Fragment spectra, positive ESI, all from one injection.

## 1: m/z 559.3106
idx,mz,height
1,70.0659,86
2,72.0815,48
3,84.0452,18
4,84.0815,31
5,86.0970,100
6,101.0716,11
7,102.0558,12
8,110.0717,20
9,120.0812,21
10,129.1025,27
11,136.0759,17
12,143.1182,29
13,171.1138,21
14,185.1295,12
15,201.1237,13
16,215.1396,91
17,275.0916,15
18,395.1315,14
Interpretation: Best ion formula, uncertain: C24H43N6O9+. A better scan would help confirm this. Confidence 0.63. Retention 143 s.
Peak formulas, by exact mass: m/z 70.0659 C4H8N+ | m/z 72.0815 C4H10N+ | m/z 84.0452 C4H6NO+ | m/z 84.0815 C5H10N+ | m/z 86.0970 C5H12N+ | m/z 101.0716 C4H9N2O+ | m/z 102.0558 C4H8NO2+ | m/z 110.0717 C5H8N3+ | m/z 120.0812 C8H10N+ | m/z 129.1025 C6H13N2O+ | m/z 136.0759 C8H10NO+ | m/z 143.1182 C7H15N2O+ | m/z 171.1138 C8H15N2O2+ | m/z 185.1295 C9H17N2O2+ | m/z 201.1237 C9H17N2O3+ | m/z 215.1396 C10H19N2O3+ | m/z 275.0916 C15H15O5+

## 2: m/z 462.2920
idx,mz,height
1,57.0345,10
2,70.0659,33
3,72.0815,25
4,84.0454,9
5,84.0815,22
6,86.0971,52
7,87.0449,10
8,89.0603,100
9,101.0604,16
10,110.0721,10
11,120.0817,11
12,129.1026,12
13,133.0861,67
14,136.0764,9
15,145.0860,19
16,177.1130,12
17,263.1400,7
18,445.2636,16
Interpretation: Best ion formula, uncertain: C20H40N5O7+. This ion alone may not settle the call. Confidence 0.65. Retention 143 s.
Peak formulas, by exact mass: m/z 57.0345 C3H5O+ | m/z 70.0659 C4H8N+ | m/z 72.0815 C4H10N+ | m/z 84.0454 C4H6NO+ | m/z 84.0815 C5H10N+ | m/z 86.0971 C5H12N+ | m/z 87.0449 C4H7O2+ | m/z 89.0603 C4H9O2+ | m/z 101.0604 C5H9O2+ | m/z 110.0721 C5H8N3+ | m/z 120.0817 C8H10N+ | m/z 129.1026 C6H13N2O+ | m/z 133.0861 C6H13O3+ | m/z 136.0764 C8H10NO+ | m/z 145.0860 C7H13O3+

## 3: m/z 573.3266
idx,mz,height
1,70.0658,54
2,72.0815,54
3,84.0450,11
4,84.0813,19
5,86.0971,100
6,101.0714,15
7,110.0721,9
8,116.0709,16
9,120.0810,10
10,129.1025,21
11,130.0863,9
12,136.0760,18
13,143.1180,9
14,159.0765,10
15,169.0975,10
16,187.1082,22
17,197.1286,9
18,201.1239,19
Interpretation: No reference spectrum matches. Formula: undetermined. Small ions: 169.0975 C8H13N2O2+, 159.0765 C6H11N2O3+, 143.1180 C7H15N2O+, 136.0760 C8H10NO+, 130.0863 C6H12NO2+, 129.1025 C6H13N2O+, 120.0810 C8H10N+, 116.0709 C5H10NO2+, 101.0714 C4H9N2O+, 86.0971 C5H12N+, 84.0813 C5H10N+, 84.0450 C4H6NO+, 72.0815 C4H10N+, 70.0658 C4H8N+. Retention 146 s.

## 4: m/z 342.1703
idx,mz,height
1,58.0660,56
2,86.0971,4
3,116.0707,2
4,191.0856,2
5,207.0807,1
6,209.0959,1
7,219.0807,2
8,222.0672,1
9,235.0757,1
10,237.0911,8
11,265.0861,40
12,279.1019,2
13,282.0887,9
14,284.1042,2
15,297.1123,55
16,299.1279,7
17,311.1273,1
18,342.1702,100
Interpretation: Ion formula C20H24NO4+; adduct and structure open. Confidence 1.00. Retention 146 s.
Peak formulas, by exact mass: m/z 58.0660 C3H8N+ | m/z 86.0971 C5H12N+ | m/z 237.0911 C16H13O2+ | m/z 265.0861 C17H13O3+ | m/z 282.0887 C17H14O4+• | m/z 297.1123 C18H17O4+ | m/z 299.1279 C18H19O4+ | m/z 342.1702 C20H24NO4+ (precursor)
Structure candidates for C20H23NO4 [M+H]+, most likely first: 0.30 Magnoflorine, COc1cc2c3c(c1[O-])-c1c(ccc(OC)c1O)CC3[N+](C)(C)CC2 | 0.70 none of these

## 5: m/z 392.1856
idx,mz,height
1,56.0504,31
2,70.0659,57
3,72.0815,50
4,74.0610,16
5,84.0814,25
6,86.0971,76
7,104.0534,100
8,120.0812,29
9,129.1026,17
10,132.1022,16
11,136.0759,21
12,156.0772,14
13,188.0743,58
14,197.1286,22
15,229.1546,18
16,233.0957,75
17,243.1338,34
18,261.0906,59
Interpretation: [M+H]+ of C16H29N3O6S; a weak lead is Met-Glu-Leu, CSCCC(N)C(=O)NC(CCC(=O)O)C(=O)NC(CC(C)C)C(=O)O or something close to it. Confidence 0.51. Retention 148 s.
Peak formulas, by exact mass: m/z 56.0504 C3H6N+ | m/z 70.0659 C4H8N+ | m/z 72.0815 C4H10N+ | m/z 74.0610 C3H8NO+ | m/z 84.0814 C5H10N+ | m/z 86.0971 C5H12N+ | m/z 104.0534 C4H10NS+ | m/z 120.0812 C8H10N+ | m/z 129.1026 C6H13N2O+ | m/z 132.1022 C6H14NO2+ | m/z 136.0759 C8H10NO+ | m/z 156.0772 C6H10N3O2+ | m/z 188.0743 C8H14NO2S+ | m/z 197.1286 C10H17N2O2+ | m/z 229.1546 C11H21N2O3+ | m/z 233.0957 C9H17N2O3S+ | m/z 243.1338 C11H19N2O4+ | m/z 261.0906 C10H17N2O4S+
Structure candidates for C16H29N3O6S [M+H]+, most likely first: 0.08 Met-Glu-Leu, CSCCC(N)C(=O)NC(CCC(=O)O)C(=O)NC(CC(C)C)C(=O)O | 0.06 Met-Glu-Ile, CCC(C)C(NC(=O)C(CCC(=O)O)NC(=O)C(N)CCSC)C(=O)O | 0.86 none of these

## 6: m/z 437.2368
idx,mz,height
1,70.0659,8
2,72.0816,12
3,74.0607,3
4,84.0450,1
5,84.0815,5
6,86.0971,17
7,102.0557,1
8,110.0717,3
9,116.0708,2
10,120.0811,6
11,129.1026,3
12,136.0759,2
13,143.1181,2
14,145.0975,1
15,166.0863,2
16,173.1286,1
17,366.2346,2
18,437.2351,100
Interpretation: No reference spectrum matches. Formula: undetermined. Small ions: 145.0975 C6H13N2O2+, 143.1181 C7H15N2O+, 136.0759 C8H10NO+, 129.1026 C6H13N2O+, 120.0811 C8H10N+, 116.0708 C5H10NO2+, 110.0717 C5H8N3+, 102.0557 C4H8NO2+, 86.0971 C5H12N+, 84.0815 C5H10N+, 84.0450 C4H6NO+, 74.0607 C3H8NO+, 72.0816 C4H10N+, 70.0659 C4H8N+. Retention 149 s.

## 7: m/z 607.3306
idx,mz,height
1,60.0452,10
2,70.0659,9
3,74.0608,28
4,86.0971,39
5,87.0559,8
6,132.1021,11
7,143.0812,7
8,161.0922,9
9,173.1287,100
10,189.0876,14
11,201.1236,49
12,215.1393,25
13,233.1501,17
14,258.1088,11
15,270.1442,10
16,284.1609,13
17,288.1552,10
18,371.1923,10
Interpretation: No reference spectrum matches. Formula: undetermined. Small ions: 173.1287 C8H17N2O2+, 161.0922 C6H13N2O3+, 132.1021 C6H14NO2+, 87.0559 C3H7N2O+, 86.0971 C5H12N+, 74.0608 C3H8NO+, 70.0659 C4H8N+, 60.0452 C2H6NO+. Retention 149 s.

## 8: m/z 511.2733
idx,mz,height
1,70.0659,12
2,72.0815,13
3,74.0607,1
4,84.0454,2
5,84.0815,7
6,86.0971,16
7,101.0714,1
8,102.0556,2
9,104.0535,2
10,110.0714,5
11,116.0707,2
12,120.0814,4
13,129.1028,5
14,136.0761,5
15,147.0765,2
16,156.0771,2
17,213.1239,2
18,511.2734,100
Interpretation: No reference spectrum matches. Formula: undetermined. Small ions: 156.0771 C6H10N3O2+, 147.0765 C5H11N2O3+, 136.0761 C8H10NO+, 129.1028 C6H13N2O+, 120.0814 C8H10N+, 116.0707 C5H10NO2+, 110.0714 C5H8N3+, 102.0556 C4H8NO2+, 101.0714 C4H9N2O+, 86.0971 C5H12N+, 84.0815 C5H10N+, 74.0607 C3H8NO+, 72.0815 C4H10N+, 70.0659 C4H8N+. Retention 150 s.

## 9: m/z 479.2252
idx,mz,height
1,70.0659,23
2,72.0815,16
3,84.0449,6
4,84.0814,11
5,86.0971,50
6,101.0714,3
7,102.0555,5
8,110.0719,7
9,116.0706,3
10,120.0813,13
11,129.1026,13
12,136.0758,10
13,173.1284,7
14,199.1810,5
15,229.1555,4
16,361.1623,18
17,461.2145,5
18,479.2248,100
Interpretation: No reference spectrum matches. Candidate ion formulas, none certain: C21H31N6O7+ 0.32; C20H35N2O11+ 0.11. Losses from the precursor: H2O to 461.2145. Small ions: 136.0758 C8H10NO+, 129.1026 C6H13N2O+, 120.0813 C8H10N+, 116.0706 C5H10NO2+, 110.0719 C5H8N3+, 102.0555 C4H8NO2+, 101.0714 C4H9N2O+, 86.0971 C5H12N+, 84.0814 C5H10N+, 84.0449 C4H6NO+, 72.0815 C4H10N+, 70.0659 C4H8N+. Retention 151 s.

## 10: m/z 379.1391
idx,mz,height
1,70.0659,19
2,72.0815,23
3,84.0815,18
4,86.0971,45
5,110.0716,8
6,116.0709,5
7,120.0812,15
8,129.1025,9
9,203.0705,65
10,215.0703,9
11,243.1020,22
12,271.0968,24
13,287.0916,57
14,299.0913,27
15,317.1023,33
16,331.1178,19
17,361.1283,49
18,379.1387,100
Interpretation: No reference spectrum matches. Formula: undetermined. Losses from the precursor: H2O to 361.1283. Small ions: 129.1025 C6H13N2O+, 120.0812 C8H10N+, 116.0709 C5H10NO2+, 110.0716 C5H8N3+, 86.0971 C5H12N+, 84.0815 C5H10N+, 72.0815 C4H10N+, 70.0659 C4H8N+. Retention 152 s.

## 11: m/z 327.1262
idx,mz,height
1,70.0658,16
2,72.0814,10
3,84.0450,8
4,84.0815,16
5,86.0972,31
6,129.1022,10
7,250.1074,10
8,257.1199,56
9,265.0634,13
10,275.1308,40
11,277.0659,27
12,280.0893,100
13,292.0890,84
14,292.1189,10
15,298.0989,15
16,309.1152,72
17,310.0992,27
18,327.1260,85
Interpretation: [M+H]+ of C19H19ClN2O; a weak lead is OC1Cc2cccnc2C(=C2CCNCC2)c2ccc(Cl)cc21 or something close to it. Class: Benzazepines. Confidence 0.50. Retention 156 s.
Peak formulas, by exact mass: m/z 70.0658 C4H8N+ | m/z 72.0814 C4H10N+ | m/z 84.0450 C4H6NO+ | m/z 84.0815 C5H10N+ | m/z 86.0972 C5H12N+ | m/z 129.1022 C6H13N2O+ | m/z 257.1199 C19H15N+• | m/z 277.0659 C18H12ClN+• | m/z 280.0893 C18H15ClN+ | m/z 292.0890 C19H15ClN+ | m/z 309.1152 C19H18ClN2+ | m/z 310.0992 C19H17ClNO+ | m/z 327.1260 C19H20ClN2O+ (precursor)
Structure candidates for C19H19ClN2O [M+H]+, most likely first: 0.11 OC1Cc2cccnc2C(=C2CCNCC2)c2ccc(Cl)cc21 | 0.09 OC1Cc2cc(Cl)ccc2C(=C2CCNCC2)c2ncccc21 | 0.04 [O-][n+]1cccc2c1C(=C1CCNCC1)c1ccc(Cl)cc1CC2 | 0.03 OC1(C2CCNCC2)c2ccc(Cl)cc2C=Cc2cccnc21 | 0.73 none of these

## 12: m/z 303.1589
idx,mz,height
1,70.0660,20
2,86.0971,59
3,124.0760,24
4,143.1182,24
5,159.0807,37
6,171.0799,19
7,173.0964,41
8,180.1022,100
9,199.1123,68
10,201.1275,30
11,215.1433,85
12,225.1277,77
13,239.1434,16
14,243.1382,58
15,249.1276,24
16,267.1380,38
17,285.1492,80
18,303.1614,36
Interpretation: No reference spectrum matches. Formula: undetermined. Losses from the precursor: H2O to 285.1492, 2 H2O to 267.1380, 3 H2O to 249.1276, C2H4O2 to 243.1382. Small ions: 143.1182 C7H15N2O+, 124.0760 C7H10NO+, 86.0971 C5H12N+. Retention 156 s.

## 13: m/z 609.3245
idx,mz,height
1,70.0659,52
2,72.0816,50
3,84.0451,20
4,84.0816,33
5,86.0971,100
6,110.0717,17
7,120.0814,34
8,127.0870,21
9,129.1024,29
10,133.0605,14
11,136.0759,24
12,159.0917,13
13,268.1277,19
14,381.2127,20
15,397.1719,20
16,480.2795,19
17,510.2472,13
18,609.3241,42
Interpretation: C26H46N6NaO9+; most likely C26H46N6O9 as [M+Na]+. No structure assigned. This ion alone may not settle the call. Confidence 0.70. Retention 158 s.
Peak formulas, by exact mass: m/z 70.0659 C4H8N+ | m/z 72.0816 C4H10N+ | m/z 84.0451 C4H6NO+ | m/z 84.0816 C5H10N+ | m/z 86.0971 C5H12N+ | m/z 110.0717 C5H8N3+ | m/z 120.0814 C8H10N+ | m/z 127.0870 C6H11N2O+ | m/z 129.1024 C6H13N2O+ | m/z 133.0605 C4H9N2O3+ | m/z 136.0759 C8H10NO+ | m/z 159.0917 C10H11N2+ | m/z 268.1277 C10H19N3NaO4+ | m/z 480.2795 C21H39N5NaO6+ | m/z 510.2472 C24H36N3O9+ | m/z 609.3241 C26H46N6NaO9+ (precursor)

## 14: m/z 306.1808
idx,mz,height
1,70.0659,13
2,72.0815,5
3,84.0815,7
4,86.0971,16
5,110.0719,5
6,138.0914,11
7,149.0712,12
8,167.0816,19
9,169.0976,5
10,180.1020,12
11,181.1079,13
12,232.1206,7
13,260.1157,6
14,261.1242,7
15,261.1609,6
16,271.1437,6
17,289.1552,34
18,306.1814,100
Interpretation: Best ion formula, uncertain: C16H24N3O3+. A better scan would help confirm this. Confidence 0.79. Retention 158 s.
Peak formulas, by exact mass: m/z 70.0659 C4H8N+ | m/z 72.0815 C4H10N+ | m/z 84.0815 C5H10N+ | m/z 86.0971 C5H12N+ | m/z 110.0719 C5H8N3+ | m/z 138.0914 C8H12NO+ | m/z 149.0712 C8H9N2O+ | m/z 167.0816 C8H11N2O2+ | m/z 169.0976 C8H13N2O2+ | m/z 180.1020 C10H14NO2+ | m/z 232.1206 C13H16N2O2+• | m/z 260.1157 C14H16N2O3+• | m/z 261.1242 C14H17N2O3+ | m/z 261.1609 C15H21N2O2+ | m/z 289.1552 C16H21N2O3+ | m/z 306.1814 C16H24N3O3+ (precursor)

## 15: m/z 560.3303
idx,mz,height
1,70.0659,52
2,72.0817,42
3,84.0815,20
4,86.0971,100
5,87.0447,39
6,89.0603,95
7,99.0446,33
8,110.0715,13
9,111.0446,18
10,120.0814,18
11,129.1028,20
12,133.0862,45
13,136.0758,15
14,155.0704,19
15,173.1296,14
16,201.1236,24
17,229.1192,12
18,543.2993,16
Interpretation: Best ion formula, uncertain: C24H50NO13+. A better scan would help confirm this. Confidence 0.67. Retention 160 s.
Peak formulas, by exact mass: m/z 87.0447 C4H7O2+ | m/z 89.0603 C4H9O2+ | m/z 99.0446 C5H7O2+ | m/z 111.0446 C6H7O2+ | m/z 133.0862 C6H13O3+ | m/z 155.0704 C8H11O3+

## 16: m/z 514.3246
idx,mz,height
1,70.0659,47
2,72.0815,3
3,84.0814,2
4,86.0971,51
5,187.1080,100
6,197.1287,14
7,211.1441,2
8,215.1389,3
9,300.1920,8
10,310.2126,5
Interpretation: Best ion formula, uncertain: C24H44N5O7+. Confidence 0.67. Retention 161 s.
Peak formulas, by exact mass: m/z 70.0659 C4H8N+ | m/z 86.0971 C5H12N+ | m/z 187.1080 C8H15N2O3+ | m/z 197.1287 C10H17N2O2+ | m/z 300.1920 C14H26N3O4+ | m/z 310.2126 C16H28N3O3+

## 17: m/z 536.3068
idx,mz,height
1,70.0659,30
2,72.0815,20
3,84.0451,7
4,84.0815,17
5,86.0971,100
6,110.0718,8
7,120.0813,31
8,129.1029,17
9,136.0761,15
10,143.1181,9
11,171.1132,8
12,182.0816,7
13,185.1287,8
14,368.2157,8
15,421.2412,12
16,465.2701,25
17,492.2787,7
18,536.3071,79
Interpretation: Best ion formula, uncertain: C26H42N5O7+. This spectrum alone may not be enough to confirm it. Confidence 0.67. Retention 161 s.
Peak formulas, by exact mass: m/z 70.0659 C4H8N+ | m/z 72.0815 C4H10N+ | m/z 84.0451 C4H6NO+ | m/z 84.0815 C5H10N+ | m/z 86.0971 C5H12N+ | m/z 110.0718 C5H8N3+ | m/z 120.0813 C8H10N+ | m/z 129.1029 C6H13N2O+ | m/z 136.0761 C8H10NO+ | m/z 143.1181 C7H15N2O+ | m/z 171.1132 C8H15N2O2+ | m/z 182.0816 C9H12NO3+ | m/z 185.1287 C9H17N2O2+ | m/z 368.2157 C13H30N5O7+ | m/z 536.3071 C26H42N5O7+ (precursor)
Structure candidates for C26H41N5O7 [M+H]+, most likely first: 0.12 CCC(C)C(N)C(=O)NC(CCC(=O)O)C(=O)NC(CCCCN)C(=O)NC(Cc1ccccc1)C(=O)O (in silico) | 0.88 none of these

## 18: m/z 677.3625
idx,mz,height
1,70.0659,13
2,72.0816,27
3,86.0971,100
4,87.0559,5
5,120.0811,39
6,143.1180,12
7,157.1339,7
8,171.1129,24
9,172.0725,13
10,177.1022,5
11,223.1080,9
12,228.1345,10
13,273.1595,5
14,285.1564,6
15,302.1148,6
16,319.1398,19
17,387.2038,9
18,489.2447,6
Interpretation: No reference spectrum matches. Formula: undetermined. Small ions: 172.0725 C6H10N3O3+, 157.1339 C8H17N2O+, 143.1180 C7H15N2O+, 120.0811 C8H10N+, 87.0559 C3H7N2O+, 86.0971 C5H12N+, 72.0816 C4H10N+, 70.0659 C4H8N+. Retention 161 s.

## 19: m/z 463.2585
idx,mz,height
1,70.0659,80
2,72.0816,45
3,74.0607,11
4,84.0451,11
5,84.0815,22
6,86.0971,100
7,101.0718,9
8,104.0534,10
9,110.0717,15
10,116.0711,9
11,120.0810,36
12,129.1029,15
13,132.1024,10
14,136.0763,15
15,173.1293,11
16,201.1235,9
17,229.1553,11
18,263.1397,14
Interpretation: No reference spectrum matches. Formula: undetermined. Small ions: 173.1293 C8H17N2O2+, 136.0763 C8H10NO+, 132.1024 C6H14NO2+, 129.1029 C6H13N2O+, 120.0810 C8H10N+, 116.0711 C5H10NO2+, 110.0717 C5H8N3+, 101.0718 C4H9N2O+, 86.0971 C5H12N+, 84.0815 C5H10N+, 84.0451 C4H6NO+, 74.0607 C3H8NO+, 72.0816 C4H10N+, 70.0659 C4H8N+. Retention 162 s.

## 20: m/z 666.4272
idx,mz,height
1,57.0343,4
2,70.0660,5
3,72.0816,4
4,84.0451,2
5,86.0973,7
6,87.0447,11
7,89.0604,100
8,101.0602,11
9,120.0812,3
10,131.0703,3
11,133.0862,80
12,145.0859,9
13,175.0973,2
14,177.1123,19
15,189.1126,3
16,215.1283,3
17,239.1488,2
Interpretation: C29H64NO15+; most likely C29H60O15 as [M+NH4]+. No structure assigned. Confidence 0.81. Retention 163 s.
Peak formulas, by exact mass: m/z 87.0447 C4H7O2+ | m/z 89.0604 C4H9O2+ | m/z 101.0602 C5H9O2+ | m/z 133.0862 C6H13O3+ | m/z 145.0859 C7H13O3+ | m/z 177.1123 C8H17O4+
Structure candidates for C29H60O15 [M+NH4]+, most likely first: 0.16 COCCOCCOCCOCCOCCOCCOCCOCCOCCOCCOCCOCCOCCOCCO | 0.06 OCCOCCOCCOCCOCCOCCOCCCOCCOCCOCCOCCOCCOCCOCCO (in silico) | 0.78 none of these

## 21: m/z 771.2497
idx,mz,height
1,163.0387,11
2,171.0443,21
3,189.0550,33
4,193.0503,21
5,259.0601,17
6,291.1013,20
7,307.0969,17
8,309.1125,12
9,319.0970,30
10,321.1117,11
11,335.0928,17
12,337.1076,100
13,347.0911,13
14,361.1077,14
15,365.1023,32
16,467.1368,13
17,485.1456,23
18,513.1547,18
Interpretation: Best ion formula, uncertain: C38H43O17+. Confidence 0.72. Retention 165 s.
Peak formulas, by exact mass: m/z 163.0387 C9H7O3+ | m/z 171.0443 C11H7O2+ | m/z 189.0550 C11H9O3+ | m/z 193.0503 C10H9O4+ | m/z 259.0601 C14H11O5+ | m/z 307.0969 C19H15O4+ | m/z 309.1125 C19H17O4+ | m/z 319.0970 C20H15O4+ | m/z 335.0928 C20H15O5+ | m/z 337.1076 C20H17O5+ | m/z 347.0911 C21H15O5+ | m/z 361.1077 C22H17O5+ | m/z 365.1023 C21H17O6+ | m/z 467.1368 C25H23O9+ | m/z 485.1456 C25H25O10+ | m/z 513.1547 C30H25O8+
Structure candidates for C38H42O17 [M+H]+, most likely first: 0.20 Cc1cc(O)c(-c2cc(=O)c3c(C)cc(O)c(C4OC(CO)C(O)C(O)C4O)c3o2)c(CC(=O)c2c(C)cc(O)c(C3OC(CO)C(O)C(O)C3O)c2O)c1 | 0.80 none of these

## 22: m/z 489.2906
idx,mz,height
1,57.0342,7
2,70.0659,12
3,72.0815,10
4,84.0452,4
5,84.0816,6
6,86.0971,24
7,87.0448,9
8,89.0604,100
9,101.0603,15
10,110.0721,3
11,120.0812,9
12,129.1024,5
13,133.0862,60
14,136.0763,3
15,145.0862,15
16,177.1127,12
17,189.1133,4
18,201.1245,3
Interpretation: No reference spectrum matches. Formula: undetermined. Small ions: 145.0862 C7H13O3+, 133.0862 C6H13O3+, 120.0812 C8H10N+, 101.0603 C5H9O2+, 89.0604 C4H9O2+, 87.0448 C4H7O2+, 86.0971 C5H12N+, 84.0816 C5H10N+, 72.0815 C4H10N+, 70.0659 C4H8N+, 57.0342 C3H5O+. Retention 165 s.

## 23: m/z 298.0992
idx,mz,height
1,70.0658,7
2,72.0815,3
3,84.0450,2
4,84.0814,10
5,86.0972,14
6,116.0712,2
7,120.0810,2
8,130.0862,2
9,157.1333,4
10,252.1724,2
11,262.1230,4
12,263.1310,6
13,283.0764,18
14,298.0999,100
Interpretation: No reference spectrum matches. Candidate ion formulas, none certain: C18H17ClNO+ 0.68. The first would be C18H16ClNO as [M+H]+. If C18H17ClNO+: peaks explained: 262.1230 C18H16NO+, 120.0810 C8H10N+, 84.0814 C5H10N+, 84.0450 C4H6NO+, 72.0815 C4H10N+, 70.0658 C4H8N+. Losses from the precursor: HCl to 262.1230. Retention 166 s.

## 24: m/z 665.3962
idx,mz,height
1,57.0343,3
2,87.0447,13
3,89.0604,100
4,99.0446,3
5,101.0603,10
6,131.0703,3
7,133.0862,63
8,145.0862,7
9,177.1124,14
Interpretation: Best ion formula, uncertain: C29H61O16+. Confidence 0.56. Retention 166 s.
Peak formulas, by exact mass: m/z 87.0447 C4H7O2+ | m/z 89.0604 C4H9O2+ | m/z 101.0603 C5H9O2+ | m/z 133.0862 C6H13O3+ | m/z 145.0862 C7H13O3+ | m/z 177.1124 C8H17O4+
Structure candidates for C29H60O16 [M+H]+, most likely first: 0.05 OCCOCCOCCOCCOCCOCCOCCOCC(O)COCCOCCOCCOCCOCCOCCO (in silico) | 0.03 OCCOCCOCCOCCOCCOCCOCCOCCOCCOCCOCCOCCOCCOCC(O)CO (in silico) | 0.03 OCCOCCOCCOCCOCCOCCOCCOCOCCOCCOCCOCCOCCOCCOCCO (in silico) | 0.89 none of these

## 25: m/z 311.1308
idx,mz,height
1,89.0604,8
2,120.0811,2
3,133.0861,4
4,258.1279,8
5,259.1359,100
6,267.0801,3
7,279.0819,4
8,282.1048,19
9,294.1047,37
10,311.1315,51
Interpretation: Tentatively Desloratadine, Clc1ccc2c(c1)CCc1cccnc1C2=C1CCNCC1 (C19H19ClN2, [M+H]+). Confidence 0.52. Retention 167 s.
Peak formulas, by exact mass: m/z 259.1359 C19H17N+• | m/z 282.1048 C18H17ClN+ | m/z 294.1047 C19H17ClN+ | m/z 311.1315 C19H20ClN2+ (precursor)
Structure candidates for C19H19ClN2 [M+H]+, most likely first: 0.52 Desloratadine, Clc1ccc2c(c1)CCc1cccnc1C2=C1CCNCC1 | 0.20 Clc1ccc2c(n1)C(=C1CCNCC1)c1ccccc1CC2 | 0.10 Clc1ccc2c(c1)CC(=C1CCNCC1)c1ncccc1C2 | 0.06 Clc1ccc2c(c1)CCc1ccncc1C2=C1CCNCC1 | 0.12 none of these

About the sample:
Organism: Homo sapiens
Instrument: Q Exactive
Time: visit T1
Method: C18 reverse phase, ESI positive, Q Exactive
Material: feces
Treatment: anti-inflammatory diet
Extract: methanol-water (1:1)
Clinical group: rheumatoid arthritis
Project: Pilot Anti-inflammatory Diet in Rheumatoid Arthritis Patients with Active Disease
